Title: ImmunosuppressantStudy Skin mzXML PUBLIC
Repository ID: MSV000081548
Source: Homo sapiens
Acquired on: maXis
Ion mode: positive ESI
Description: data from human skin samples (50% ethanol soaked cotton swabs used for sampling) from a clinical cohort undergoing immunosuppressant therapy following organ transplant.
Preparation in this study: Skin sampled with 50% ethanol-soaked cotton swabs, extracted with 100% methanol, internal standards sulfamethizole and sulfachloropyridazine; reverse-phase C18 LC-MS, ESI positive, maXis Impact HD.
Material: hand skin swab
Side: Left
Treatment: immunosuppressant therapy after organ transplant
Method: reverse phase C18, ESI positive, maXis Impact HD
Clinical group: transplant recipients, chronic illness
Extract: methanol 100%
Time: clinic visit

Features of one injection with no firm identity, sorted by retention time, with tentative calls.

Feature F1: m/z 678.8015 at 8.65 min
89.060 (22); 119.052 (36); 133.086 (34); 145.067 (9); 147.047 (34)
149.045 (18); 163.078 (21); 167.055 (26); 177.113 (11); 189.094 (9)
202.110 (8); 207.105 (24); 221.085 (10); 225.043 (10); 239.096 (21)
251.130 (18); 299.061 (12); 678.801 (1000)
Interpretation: Low-mass fragments fit 89.060 C4H9O2+.

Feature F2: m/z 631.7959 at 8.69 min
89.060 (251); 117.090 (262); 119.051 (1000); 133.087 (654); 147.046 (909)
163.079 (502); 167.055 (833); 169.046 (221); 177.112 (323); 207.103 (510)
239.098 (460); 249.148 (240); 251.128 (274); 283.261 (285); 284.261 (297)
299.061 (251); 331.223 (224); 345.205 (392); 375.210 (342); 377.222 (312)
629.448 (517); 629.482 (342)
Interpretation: Low-mass fragments fit 89.060 C4H9O2+.

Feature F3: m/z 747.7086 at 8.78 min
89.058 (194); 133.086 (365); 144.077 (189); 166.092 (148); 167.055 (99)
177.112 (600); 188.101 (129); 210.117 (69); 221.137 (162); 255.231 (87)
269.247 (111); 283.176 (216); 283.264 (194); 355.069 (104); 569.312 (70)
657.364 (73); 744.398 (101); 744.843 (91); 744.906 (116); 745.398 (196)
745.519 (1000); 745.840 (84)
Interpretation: Low-mass fragments fit 144.077 C5H10N3O2+.
